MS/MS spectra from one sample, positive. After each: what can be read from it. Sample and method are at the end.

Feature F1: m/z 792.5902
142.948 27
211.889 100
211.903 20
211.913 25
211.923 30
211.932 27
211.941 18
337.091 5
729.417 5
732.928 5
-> Tentative composition C46H83NO7P+. This scan alone may not settle the call. Some main peaks are unassigned, so the spectrum may be mixed. Retention 19.6 min.

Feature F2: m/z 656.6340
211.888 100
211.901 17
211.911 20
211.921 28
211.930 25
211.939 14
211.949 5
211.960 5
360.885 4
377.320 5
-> Reads as inorganic or metal-containing ion. Retention 19.7 min.

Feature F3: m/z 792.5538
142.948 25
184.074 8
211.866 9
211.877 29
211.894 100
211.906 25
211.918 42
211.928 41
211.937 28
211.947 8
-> Tentative composition C45H79NO8P+. Some main peaks are unassigned, so the spectrum may be mixed. Retention 19.7 min.

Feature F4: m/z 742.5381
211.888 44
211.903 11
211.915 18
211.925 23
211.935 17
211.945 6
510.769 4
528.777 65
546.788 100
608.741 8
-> Tentative composition C41H77NO8P+. This scan alone may not settle the call. Some main peaks are unassigned, so the spectrum may be mixed. Retention 19.7 min.

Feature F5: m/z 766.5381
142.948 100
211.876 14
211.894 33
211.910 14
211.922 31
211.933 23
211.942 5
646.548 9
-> Tentative composition C43H77NO8P+. Some main peaks are unassigned, so the spectrum may be mixed. Retention 19.7 min.

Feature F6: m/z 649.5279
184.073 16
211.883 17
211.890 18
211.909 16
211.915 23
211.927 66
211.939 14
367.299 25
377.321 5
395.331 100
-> Tentative composition C35H74N2O6P+. Some main peaks are unassigned, so the spectrum may be mixed. Retention 19.8 min.

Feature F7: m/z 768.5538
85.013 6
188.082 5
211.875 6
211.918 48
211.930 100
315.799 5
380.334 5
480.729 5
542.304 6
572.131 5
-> Tentative composition C43H79NO8P+. Some main peaks are unassigned, so the spectrum may be mixed. Retention 19.8 min.

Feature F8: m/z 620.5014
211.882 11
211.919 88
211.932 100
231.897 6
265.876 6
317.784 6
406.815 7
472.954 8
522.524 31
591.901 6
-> Composition C34H71NO6P+; not identified further. Some main peaks are unassigned, so the spectrum may be mixed. Retention 19.8 min.

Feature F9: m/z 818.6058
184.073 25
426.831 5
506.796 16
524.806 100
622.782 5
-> Tentative composition C48H85NO7P+. The call may need more than this one scan. Some main peaks are unassigned, so the spectrum may be mixed. Retention 19.9 min.

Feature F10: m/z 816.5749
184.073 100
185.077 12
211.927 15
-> A weak lead: PC 36:3;O2, C44H82NO10P, [M+H]+. Retention 19.9 min.

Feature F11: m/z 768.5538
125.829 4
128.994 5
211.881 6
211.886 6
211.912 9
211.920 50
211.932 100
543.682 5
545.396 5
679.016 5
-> Tentative composition C43H79NO8P+. Some main peaks are unassigned, so the spectrum may be mixed. Retention 20.3 min.

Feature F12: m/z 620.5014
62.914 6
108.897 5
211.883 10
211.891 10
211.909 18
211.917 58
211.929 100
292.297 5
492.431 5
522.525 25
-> Composition C34H71NO6P+; not identified further. Some main peaks are unassigned, so the spectrum may be mixed. Retention 20.3 min.

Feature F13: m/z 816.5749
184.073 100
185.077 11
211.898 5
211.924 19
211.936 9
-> A weak lead: PC 36:3;O2, C44H82NO10P, [M+H]+. Retention 20.3 min.

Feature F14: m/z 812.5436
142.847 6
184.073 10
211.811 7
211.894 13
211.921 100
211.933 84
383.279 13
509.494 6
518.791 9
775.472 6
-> Tentative composition C44H79NO10P+. This scan alone may not settle the call. Some main peaks are unassigned, so the spectrum may be mixed. Retention 20.4 min.

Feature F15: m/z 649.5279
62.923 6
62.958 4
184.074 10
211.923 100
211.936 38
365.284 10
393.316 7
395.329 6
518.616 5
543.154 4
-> Tentative composition C35H74N2O6P+. This scan alone may not settle the call. Some main peaks are unassigned, so the spectrum may be mixed. Retention 20.7 min.

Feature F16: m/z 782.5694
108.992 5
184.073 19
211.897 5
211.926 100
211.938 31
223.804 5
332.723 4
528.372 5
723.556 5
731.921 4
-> Tentative composition C44H81NO8P+. Retention 20.8 min.

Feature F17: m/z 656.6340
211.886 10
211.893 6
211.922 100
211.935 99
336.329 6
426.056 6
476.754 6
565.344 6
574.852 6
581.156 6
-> Reads as inorganic or metal-containing ion. This scan alone may not settle the call. Retention 21.0 min.

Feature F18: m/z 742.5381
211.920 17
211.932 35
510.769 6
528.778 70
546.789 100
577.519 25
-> Tentative composition C41H77NO8P+. The call may need more than this one scan. Some main peaks are unassigned, so the spectrum may be mixed. Retention 21.0 min.

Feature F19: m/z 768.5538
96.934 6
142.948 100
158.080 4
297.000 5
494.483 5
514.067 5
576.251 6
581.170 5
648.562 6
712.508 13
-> Tentative composition C43H79NO8P+. Some main peaks are unassigned, so the spectrum may be mixed. Retention 21.0 min.

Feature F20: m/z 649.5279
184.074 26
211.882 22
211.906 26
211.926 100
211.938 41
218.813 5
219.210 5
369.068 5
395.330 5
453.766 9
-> Tentative composition C35H74N2O6P+. This scan alone may not settle the call. Some main peaks are unassigned, so the spectrum may be mixed. Retention 21.1 min.

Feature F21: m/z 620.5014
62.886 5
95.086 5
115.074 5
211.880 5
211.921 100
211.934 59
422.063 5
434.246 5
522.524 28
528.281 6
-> Composition C34H71NO6P+; not identified further. Some main peaks are unassigned, so the spectrum may be mixed. Retention 21.1 min.

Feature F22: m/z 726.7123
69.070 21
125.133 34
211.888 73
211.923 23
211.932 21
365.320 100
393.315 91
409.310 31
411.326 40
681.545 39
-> Likely formula C49H88O2 ([M+NH4]+, ion C49H92NO2+). Retention 21.4 min.

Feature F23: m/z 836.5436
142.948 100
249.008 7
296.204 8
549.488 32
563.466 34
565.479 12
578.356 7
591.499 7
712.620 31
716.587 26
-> Tentative composition C46H79NO10P+. Some main peaks are unassigned, so the spectrum may be mixed. Retention 21.4 min.

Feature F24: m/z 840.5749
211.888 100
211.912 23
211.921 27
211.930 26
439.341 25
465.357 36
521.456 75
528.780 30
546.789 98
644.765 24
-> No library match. Formula: undetermined. Retention 21.4 min.

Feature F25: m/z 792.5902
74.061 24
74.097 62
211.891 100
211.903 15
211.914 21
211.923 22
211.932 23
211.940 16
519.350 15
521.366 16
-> Tentative composition C46H83NO7P+. Some main peaks are unassigned, so the spectrum may be mixed. Retention 21.4 min.

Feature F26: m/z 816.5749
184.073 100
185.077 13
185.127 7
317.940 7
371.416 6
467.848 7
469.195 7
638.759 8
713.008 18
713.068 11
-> Likely the lipid PC 36:3;O2 (C44H82NO10P, [M+H]+). Retention 21.4 min.

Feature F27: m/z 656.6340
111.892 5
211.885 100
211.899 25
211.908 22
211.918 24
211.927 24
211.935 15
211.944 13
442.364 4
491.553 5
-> Reads as inorganic or metal-containing ion. Retention 21.4 min.

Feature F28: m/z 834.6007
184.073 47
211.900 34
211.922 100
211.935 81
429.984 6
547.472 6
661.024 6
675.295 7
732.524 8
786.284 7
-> Tentative composition C48H85NO8P+. This scan alone may not settle the call. Some main peaks are unassigned, so the spectrum may be mixed. Retention 21.6 min.

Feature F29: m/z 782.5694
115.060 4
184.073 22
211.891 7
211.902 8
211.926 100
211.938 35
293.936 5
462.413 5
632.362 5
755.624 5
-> Tentative composition C44H81NO8P+. Some main peaks are unassigned, so the spectrum may be mixed. Retention 21.7 min.

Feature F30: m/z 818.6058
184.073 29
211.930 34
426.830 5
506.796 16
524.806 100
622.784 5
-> Tentative composition C48H85NO7P+. The call may need more than this one scan. Some main peaks are unassigned, so the spectrum may be mixed. Retention 21.8 min.

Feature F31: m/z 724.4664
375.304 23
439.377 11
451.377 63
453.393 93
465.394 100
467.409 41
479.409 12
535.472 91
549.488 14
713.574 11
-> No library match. Formula candidates: C36H70NO11S+, score 0.29. Retention 21.8 min.

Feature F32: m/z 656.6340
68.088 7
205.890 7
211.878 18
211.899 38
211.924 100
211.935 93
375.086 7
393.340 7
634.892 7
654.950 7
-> Reads as inorganic or metal-containing ion. Retention 21.9 min.

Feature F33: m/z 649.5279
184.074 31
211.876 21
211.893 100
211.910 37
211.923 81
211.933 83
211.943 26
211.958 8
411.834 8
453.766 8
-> Tentative composition C35H74N2O6P+. Some main peaks are unassigned, so the spectrum may be mixed. Retention 22.0 min.

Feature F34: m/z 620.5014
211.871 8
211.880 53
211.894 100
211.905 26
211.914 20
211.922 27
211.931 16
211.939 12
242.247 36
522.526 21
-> Tentative composition C34H71NO6P+. This scan alone may not settle the call. Some main peaks are unassigned, so the spectrum may be mixed. Retention 22.0 min.

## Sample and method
Organism or sample type: Saccharomyces cerevisiae
Mass spectrometer: Q Exactive
Method: LC-MS PRM, Q Exactive HF, C18 reverse phase
Material: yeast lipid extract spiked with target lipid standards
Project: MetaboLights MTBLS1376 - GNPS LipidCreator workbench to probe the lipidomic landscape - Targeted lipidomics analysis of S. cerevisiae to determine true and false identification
Keywords: GNPS Metabolomics MetaboLights
Accession: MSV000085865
